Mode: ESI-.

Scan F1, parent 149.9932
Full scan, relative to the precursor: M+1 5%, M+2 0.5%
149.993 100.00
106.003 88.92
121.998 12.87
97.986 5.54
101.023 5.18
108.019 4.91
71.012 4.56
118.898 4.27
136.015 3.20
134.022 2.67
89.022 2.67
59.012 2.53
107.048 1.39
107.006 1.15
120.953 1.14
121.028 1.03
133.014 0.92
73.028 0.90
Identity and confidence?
Ion C5N3O3-, likely [M-H]- of C5HN3O3; structure open. Confidence 0.86. RT 603 s. CE 30.
Fragment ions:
  m/z 149.993 C5N3O3- precursor
  m/z 121.998 C4N3O2-
  m/z 106.003 C4N3O-
Ranked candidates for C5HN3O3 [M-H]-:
  [1,3]oxazolo[5,4-d]pyrimidine-2,5-dione, O=C1N=CC2=NC(=O)OC2=N1 0.06
  [1,2]oxazolo[3,4-d]pyridazine-3,7-dione, O=C1N=NC=C2C(=O)ON=C12 0.05
  something else 0.89

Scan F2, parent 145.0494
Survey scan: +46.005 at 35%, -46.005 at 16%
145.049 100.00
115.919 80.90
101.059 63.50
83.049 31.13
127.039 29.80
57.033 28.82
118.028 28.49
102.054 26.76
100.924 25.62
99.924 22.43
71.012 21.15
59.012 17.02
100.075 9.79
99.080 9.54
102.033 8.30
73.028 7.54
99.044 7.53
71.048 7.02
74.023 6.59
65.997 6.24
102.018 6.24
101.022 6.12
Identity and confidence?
Ion formula probably C6H9O4-. RT 604 s. CE 30.

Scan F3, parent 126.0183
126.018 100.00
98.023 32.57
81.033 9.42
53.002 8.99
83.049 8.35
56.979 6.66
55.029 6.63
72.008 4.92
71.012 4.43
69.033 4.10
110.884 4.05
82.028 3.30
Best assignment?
Ion C5H4NO3-, likely [M-H]- of C5H5NO3; structure open. Confidence 0.76. The spectrum may be mixed. RT 604 s. CE 30.
Fragment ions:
  m/z 126.018 C5H4NO3- precursor
  m/z 98.023 C4H4NO2-
  m/z 82.028 C4H4NO-
  m/z 72.008 C2H2NO2-
  m/z 71.012 C3H3O2-
  m/z 53.002 C3HO-

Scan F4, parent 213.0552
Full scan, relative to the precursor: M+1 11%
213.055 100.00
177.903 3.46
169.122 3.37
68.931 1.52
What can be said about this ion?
Ion formula probably C13H9O3-. RT 604 s. CE 30.

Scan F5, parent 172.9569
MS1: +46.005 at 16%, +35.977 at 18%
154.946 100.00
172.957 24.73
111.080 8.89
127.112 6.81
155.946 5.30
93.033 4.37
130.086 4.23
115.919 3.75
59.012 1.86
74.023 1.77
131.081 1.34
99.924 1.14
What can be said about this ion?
Precursor loses H2O to 154.946. Tentative formulas, best first: C7H3Cl2O- (35% of fragment height). RT 605 s. CE 30.

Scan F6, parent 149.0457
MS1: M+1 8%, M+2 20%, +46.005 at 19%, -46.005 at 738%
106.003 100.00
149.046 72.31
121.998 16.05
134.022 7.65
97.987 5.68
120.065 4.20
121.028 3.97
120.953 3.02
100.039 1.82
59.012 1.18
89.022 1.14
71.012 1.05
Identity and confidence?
Ion formula probably C5H9O5-. This ion alone may not settle the call. Much of the strong signal is not assigned to this ion. RT 605 s. CE 30.

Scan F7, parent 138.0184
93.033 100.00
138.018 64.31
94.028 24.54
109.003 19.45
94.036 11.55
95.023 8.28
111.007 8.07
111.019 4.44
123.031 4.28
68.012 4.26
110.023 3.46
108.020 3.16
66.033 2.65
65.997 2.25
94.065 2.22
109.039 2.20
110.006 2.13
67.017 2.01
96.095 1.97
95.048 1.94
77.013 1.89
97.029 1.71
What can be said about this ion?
The ion is C6H4NO3-. The spectrum may be mixed. RT 605 s. CE 30.

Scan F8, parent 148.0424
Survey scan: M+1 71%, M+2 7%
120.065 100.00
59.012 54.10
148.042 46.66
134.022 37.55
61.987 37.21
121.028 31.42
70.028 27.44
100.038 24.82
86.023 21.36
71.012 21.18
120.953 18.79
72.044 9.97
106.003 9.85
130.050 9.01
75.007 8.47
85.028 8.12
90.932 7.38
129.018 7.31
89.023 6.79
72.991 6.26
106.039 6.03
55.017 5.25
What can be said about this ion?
Precursor loses CH4S to 100.038. By mass alone: 86.023 C3H4NO2-, 72.044 C3H6NO-, 71.012 C3H3O2-, 70.028 C3H4NO-, 59.012 C2H3O2-, 55.017 C3H3O-. RT 606 s. CE 30.

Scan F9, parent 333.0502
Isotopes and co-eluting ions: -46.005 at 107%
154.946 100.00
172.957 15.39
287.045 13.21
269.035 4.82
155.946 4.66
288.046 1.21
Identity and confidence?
Likely inorganic or metal-containing ion. Confidence 0.80. RT 606 s. CE 30.

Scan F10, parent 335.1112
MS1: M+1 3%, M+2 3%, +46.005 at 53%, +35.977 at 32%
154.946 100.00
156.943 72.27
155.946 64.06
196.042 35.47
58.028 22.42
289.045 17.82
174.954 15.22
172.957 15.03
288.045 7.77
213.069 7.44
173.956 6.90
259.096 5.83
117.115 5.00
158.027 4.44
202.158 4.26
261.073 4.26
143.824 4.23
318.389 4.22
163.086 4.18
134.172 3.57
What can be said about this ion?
By mass alone: 117.115 C4H13N4-, 58.028 C2H4NO-. RT 607 s. CE 30.

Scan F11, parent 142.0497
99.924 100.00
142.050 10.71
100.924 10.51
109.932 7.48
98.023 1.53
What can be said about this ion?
Likely inorganic or metal-containing ion. Confidence 0.80. The spectrum may be mixed. RT 607 s. CE 30.

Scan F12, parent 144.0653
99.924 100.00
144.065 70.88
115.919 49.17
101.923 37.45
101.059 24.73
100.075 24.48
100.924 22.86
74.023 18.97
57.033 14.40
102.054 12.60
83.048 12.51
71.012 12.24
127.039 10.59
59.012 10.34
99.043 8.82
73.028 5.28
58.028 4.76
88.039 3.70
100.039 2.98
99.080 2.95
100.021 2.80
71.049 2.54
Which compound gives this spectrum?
Ion C6H10NO3-, likely [M-H]- of C6H11NO3; structure open. The spectrum may be mixed. RT 608 s. CE 30.

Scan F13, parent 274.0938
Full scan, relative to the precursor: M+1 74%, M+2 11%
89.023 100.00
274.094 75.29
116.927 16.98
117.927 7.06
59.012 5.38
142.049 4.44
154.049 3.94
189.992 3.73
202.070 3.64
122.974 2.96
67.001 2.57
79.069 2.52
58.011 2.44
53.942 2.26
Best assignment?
By mass alone: 89.023 C3H5O3-, 59.012 C2H3O2-. Possible markers: 89.023 (lactate). RT 608 s. CE 30.

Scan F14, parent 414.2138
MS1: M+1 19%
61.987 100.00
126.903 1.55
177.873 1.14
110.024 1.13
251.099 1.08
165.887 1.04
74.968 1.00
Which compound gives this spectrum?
Tentative formulas, best first: C20H32NO8- (74% of fragment height). RT 609 s. CE 30.

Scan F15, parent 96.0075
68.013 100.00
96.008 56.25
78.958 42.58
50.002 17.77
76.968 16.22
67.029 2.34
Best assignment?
Precursor loses CO to 68.013, CH2O2 to 50.002. By mass alone: 68.013 C3H2NO-. RT 610 s. CE 30.

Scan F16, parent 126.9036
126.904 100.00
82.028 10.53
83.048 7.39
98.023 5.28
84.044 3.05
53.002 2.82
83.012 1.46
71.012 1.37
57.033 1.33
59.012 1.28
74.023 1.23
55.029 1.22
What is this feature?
Unassigned. The spectrum may be mixed. RT 613 s. CE 30.

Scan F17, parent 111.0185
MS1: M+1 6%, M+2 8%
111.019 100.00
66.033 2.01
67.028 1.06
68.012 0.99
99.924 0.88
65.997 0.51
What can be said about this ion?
Ion C4H3N2O2-, likely [M-H]- of C4H4N2O2; structure open. RT 613 s. CE 30.

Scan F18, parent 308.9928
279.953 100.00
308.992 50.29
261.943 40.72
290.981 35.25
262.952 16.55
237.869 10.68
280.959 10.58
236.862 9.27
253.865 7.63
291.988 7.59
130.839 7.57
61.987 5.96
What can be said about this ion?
Likely inorganic or metal-containing ion. Confidence 0.80. RT 614 s. CE 30.

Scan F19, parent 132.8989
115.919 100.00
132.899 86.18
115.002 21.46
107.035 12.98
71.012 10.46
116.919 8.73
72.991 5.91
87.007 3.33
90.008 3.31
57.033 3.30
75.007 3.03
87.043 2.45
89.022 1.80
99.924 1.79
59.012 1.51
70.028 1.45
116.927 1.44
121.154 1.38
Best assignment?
No annotation. The spectrum may be mixed. RT 614 s. CE 30.

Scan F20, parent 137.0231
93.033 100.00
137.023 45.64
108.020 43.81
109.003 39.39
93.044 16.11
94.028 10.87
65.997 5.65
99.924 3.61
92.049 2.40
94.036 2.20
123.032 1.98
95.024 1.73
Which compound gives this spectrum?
Ion C7H5O3-, likely [M-H]- of C7H6O3; structure open. This scan alone may not settle the call. Confidence 0.92. The spectrum may be mixed. RT 615 s. CE 30.
Fragment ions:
  m/z 137.023 C7H5O3- precursor
  m/z 93.033 C6H5O-
Ranked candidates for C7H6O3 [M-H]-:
  4-Hydroxybenzoic acid, O=C(O)c1ccc(O)cc1 0.43
  Salicylic acid, O=C(O)c1ccccc1O 0.13
  3-oxocyclohexa-1,4-diene-1-carboxylic acid, O=C1C=CCC(C(=O)O)=C1 0.03
  something else 0.41

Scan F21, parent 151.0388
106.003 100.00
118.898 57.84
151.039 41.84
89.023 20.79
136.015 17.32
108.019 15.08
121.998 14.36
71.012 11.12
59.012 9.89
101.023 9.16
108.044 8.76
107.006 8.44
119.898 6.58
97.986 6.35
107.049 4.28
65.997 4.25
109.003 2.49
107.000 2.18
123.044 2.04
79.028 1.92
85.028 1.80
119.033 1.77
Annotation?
By mass alone: 71.012 C3H3O2-, 59.012 C2H3O2-. The spectrum may be mixed. RT 616 s. CE 30.

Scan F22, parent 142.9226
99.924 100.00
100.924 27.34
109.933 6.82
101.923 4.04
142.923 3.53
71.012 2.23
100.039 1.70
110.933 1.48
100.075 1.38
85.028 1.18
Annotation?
Likely inorganic or metal-containing ion. Confidence 0.80. RT 617 s. CE 30.

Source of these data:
Species: Mus musculus
Acquired on: Thermo Q Exactive Orbitrap
Sample: strain: C57BL/6; treatment: unilateral ischemia-reperfusion (UIR); time: day 21 after surgery; material: kidney; method: negative mode; fg-4592(10 mg/kg): 10
Project: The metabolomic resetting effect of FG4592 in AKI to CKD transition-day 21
